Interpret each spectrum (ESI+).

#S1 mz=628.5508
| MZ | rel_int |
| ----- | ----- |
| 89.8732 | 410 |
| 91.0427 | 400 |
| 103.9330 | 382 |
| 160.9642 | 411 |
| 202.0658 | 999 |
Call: Best ion formula, uncertain: C37H74NO6+. RT = 361 s CE 23.

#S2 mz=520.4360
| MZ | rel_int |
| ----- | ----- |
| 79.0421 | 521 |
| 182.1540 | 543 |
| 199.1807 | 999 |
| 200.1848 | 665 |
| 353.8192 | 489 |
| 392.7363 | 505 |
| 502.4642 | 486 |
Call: Best ion formula, uncertain: C32H58NO4+. A better scan would help confirm this. Some main peaks are unassigned, so the spectrum may be mixed. RT = 362 s CE 23.

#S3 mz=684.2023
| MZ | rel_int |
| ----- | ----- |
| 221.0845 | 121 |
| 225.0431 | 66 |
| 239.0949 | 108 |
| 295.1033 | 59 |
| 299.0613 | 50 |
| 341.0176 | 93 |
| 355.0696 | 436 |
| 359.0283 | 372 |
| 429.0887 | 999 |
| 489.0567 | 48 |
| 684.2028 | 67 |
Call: Likely siloxane background ion. Confidence 0.95. RT = 362 s CE 23.

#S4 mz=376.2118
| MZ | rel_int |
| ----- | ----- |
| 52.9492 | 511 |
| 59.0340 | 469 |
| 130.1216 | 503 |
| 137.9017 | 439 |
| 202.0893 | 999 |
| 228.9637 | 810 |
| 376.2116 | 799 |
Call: Best ion formula, uncertain: C21H30NO5+. This ion alone may not settle the call. Some main peaks are unassigned, so the spectrum may be mixed. RT = 363 s CE 23.

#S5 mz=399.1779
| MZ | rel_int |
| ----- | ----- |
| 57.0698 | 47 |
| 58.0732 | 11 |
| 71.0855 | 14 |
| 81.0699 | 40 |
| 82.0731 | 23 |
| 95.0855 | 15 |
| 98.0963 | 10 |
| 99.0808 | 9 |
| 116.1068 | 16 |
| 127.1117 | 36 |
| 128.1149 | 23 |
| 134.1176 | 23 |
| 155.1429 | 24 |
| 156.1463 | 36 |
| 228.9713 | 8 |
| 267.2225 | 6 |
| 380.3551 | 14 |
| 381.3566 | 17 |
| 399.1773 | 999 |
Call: No confident formula. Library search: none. RT = 363 s CE 23.

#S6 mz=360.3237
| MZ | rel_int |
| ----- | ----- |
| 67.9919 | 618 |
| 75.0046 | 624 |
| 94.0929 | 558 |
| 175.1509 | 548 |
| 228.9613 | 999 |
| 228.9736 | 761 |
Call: Composition C22H43NNaO+; not identified further. This ion alone may not settle the call. Some main peaks are unassigned, so the spectrum may be mixed. RT = 363 s CE 23.

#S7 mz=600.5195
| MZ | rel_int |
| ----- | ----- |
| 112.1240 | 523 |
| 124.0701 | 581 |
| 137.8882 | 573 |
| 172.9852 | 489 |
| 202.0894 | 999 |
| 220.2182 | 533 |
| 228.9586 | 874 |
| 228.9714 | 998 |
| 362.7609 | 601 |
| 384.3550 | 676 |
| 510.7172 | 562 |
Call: Composition C35H70NO6+; not identified further. A better scan would help confirm this. Some main peaks are unassigned, so the spectrum may be mixed. RT = 364 s CE 23.

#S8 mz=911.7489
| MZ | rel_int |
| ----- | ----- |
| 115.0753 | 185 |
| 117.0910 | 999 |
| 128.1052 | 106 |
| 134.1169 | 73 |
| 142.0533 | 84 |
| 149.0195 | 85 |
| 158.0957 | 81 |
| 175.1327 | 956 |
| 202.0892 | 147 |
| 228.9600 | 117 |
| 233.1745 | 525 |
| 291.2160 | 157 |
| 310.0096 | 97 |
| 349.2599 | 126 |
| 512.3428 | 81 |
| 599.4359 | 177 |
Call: No confident formula. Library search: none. RT = 364 s CE 23.

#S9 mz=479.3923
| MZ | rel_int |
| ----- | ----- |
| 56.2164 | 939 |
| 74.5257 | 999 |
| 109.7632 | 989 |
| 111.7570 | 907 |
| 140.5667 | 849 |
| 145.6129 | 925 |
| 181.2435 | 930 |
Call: Best ion formula, uncertain: C29H52NO4+. The selected precursor is its M+1 isotope peak. RT = 364 s CE 23.

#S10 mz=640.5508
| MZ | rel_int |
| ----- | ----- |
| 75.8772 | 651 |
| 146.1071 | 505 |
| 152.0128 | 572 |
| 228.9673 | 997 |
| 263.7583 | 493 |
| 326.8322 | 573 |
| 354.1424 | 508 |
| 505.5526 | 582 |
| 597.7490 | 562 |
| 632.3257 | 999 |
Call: Likely inorganic or metal-containing ion. Confidence 0.65. RT = 366 s CE 23.

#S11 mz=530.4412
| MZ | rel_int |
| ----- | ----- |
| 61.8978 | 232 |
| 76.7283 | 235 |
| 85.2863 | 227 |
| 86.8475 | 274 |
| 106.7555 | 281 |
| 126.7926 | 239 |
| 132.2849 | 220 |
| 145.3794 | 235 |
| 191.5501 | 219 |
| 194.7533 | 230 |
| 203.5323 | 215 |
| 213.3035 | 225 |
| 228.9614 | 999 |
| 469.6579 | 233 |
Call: Best ion formula, uncertain: C30H60NO6+. A better scan would help confirm this. Some main peaks are unassigned, so the spectrum may be mixed. RT = 366 s CE 23.

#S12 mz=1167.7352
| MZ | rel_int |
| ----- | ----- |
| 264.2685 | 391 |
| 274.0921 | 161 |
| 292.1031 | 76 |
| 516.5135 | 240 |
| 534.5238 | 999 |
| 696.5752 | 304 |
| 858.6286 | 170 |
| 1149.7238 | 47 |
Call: Composition C58H107N2O21+; not identified further. Class: Sphingolipids. Confidence 0.98. RT = 366 s CE 23.
Peaks:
  264.2685 C18H34N+
  274.0921 C11H16NO7+
  292.1031 C11H18NO8+
  516.5135 C35H66NO+
  696.5752 C41H78NO7+
  858.6286 C47H88NO12+
  1149.7238 C58H105N2O20+

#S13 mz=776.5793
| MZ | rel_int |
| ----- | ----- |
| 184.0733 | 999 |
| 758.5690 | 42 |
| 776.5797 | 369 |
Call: Likely the lipid PC 34:1;O (C42H82NO9P, [M+H]+). Confidence 0.73. RT = 366 s CE 23.
Peaks:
  184.0733 C5H15NO4P+
  758.5690 C42H81NO8P+
  776.5797 C42H83NO9P+ (precursor)

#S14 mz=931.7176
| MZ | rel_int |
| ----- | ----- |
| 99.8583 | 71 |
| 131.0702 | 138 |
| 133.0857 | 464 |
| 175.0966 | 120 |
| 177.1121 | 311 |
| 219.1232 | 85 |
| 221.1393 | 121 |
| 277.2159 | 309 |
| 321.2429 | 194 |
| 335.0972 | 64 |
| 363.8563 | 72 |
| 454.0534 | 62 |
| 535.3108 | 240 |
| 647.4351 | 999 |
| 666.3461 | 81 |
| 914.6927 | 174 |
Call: Precursor loses NH3 to 914.6927. No confident formula. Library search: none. RT = 367 s CE 23.

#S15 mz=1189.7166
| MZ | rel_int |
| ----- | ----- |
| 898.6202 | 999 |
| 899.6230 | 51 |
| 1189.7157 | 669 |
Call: Likely formula C58H106N2O21 ([M+Na]+, ion C58H106N2NaO21+). Class: Sphingolipids. Confidence 0.87. RT = 367 s CE 23.
Structure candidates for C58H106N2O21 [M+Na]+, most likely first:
  GM3 d18:1/17:0, CCCCCCCCCCCCCC=CC(O)C(COC1OC(CO)C(OC2OC(CO)C(O)C(OC3(C(=O)O)CC(O)C(NC(C)=O)C(C(O)C(O)CO)O3)C2O)C(O)C1O)NC(=O)CCCCCCCCCCCCCCCC 15%
  GM3 d20:1/15:0, CCCCCCCCCCCCCCCC=CC(O)C(COC1OC(CO)C(OC2OC(CO)C(O)C(OC3(C(=O)O)CC(O)C(NC(C)=O)C(C(O)C(O)CO)O3)C2O)C(O)C1O)NC(=O)CCCCCCCCCCCCCC 4%
  CCCCCCCCCCCCC=CC(O)C(COC1OC(CO)C(OC2OC(CO)C(O)C(OC3(C(=O)O)CC(O)C(NC(C)=O)C(C(O)C(O)CO)O3)C2O)C(O)C1O)NC(=O)CCCCCCCCCCCCCCCCC 4%
  CCCCCCCCCCCCCCCCCC=CC(O)C(COC1OC(CO)C(OC2OC(CO)C(O)C(OC3(C(=O)O)CC(O)C(NC(C)=O)C(C(O)C(O)CO)O3)C2O)C(O)C1O)NC(=O)CCCCCCCCCCCC 4%
  CCCCCCCCCCCCCCCCC=CC(O)C(COC1OC(CO)C(OC2OC(CO)C(O)C(OC3(C(=O)O)CC(O)C(NC(C)=O)C(C(O)C(O)CO)O3)C2O)C(O)C1O)NC(=O)CCCCCCCCCCCCC 4%
  other 69%
Peaks:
  898.6202 C47H89NNaO13+
  1189.7157 C58H106N2NaO21+ (precursor)

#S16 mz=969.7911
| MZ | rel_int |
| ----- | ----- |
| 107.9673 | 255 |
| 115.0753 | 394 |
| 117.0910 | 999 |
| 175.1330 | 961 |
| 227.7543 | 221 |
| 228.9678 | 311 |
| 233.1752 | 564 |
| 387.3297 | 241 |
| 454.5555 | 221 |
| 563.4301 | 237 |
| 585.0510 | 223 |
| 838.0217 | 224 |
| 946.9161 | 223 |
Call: No confident formula. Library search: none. RT = 368 s CE 23.

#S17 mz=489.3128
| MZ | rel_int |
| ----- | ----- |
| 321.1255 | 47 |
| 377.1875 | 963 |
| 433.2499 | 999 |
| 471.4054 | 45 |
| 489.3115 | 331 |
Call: Likely formula C29H45O4P ([M+H]+, ion C29H46O4P+). Confidence 0.90. RT = 368 s CE 23.
Structure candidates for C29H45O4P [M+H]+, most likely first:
  bis(2,4-ditert-butylphenyl) methyl phosphate, COP(=O)(Oc1ccc(C(C)(C)C)cc1C(C)(C)C)Oc1ccc(C(C)(C)C)cc1C(C)(C)C 28%
  other 72%
Peaks:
  321.1255 C17H22O4P+
  377.1875 C21H30O4P+
  433.2499 C25H38O4P+
  489.3115 C29H46O4P+ (precursor)

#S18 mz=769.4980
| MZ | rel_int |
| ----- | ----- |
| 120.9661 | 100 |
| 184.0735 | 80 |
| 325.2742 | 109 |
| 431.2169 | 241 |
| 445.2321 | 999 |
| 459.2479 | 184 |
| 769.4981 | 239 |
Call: Best ion formula, uncertain: C40H75NaO10P+. Confidence 0.61. RT = 368 s CE 23.
Peaks:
  325.2742 C20H37O3+
  431.2169 C19H37NaO7P+
  445.2321 C20H39NaO7P+
  459.2479 C21H41NaO7P+
  769.4981 C40H75NaO10P+ (precursor)

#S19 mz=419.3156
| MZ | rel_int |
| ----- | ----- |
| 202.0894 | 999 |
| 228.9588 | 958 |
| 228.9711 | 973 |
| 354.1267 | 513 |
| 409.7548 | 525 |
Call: Composition C26H43O4+; not identified further. A better scan would help confirm this. Some main peaks are unassigned, so the spectrum may be mixed. RT = 369 s CE 23.

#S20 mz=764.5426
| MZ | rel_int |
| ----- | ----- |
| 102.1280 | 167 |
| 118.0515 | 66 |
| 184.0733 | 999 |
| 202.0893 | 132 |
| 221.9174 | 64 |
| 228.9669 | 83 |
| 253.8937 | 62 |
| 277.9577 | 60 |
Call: Likely the lipid PS 34:0 (C40H78NO10P, [M+H]+). A better scan would help confirm this. Confidence 0.78. RT = 369 s CE 23.
Peaks:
  102.1280 C6H16N+
  184.0733 C5H15NO4P+

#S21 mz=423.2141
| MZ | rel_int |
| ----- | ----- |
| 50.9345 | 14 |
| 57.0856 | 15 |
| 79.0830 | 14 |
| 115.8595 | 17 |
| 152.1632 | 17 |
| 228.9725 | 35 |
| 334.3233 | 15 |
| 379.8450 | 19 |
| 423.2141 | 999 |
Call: Best ion formula, uncertain: C24H32NaO5+. This ion alone may not settle the call. RT = 369 s CE 23.

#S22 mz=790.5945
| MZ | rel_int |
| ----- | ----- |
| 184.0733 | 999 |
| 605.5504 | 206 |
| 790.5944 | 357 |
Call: A weak lead: PS O-37:1, C43H84NO9P, [M+H]+. A better scan would help confirm this. Confidence 0.67. RT = 370 s CE 23.
Peaks:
  184.0733 C5H15NO4P+
  605.5504 C39H73O4+
  790.5944 C43H85NO9P+ (precursor)

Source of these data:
Source: Homo sapiens
Instrument: Thermo Orbitrap Exploris 240
Material: cultured fibroblast cells
Time: 72 hours post infection
Strain: HFF-hTERT fibroblasts
Treatment: mock infection
Run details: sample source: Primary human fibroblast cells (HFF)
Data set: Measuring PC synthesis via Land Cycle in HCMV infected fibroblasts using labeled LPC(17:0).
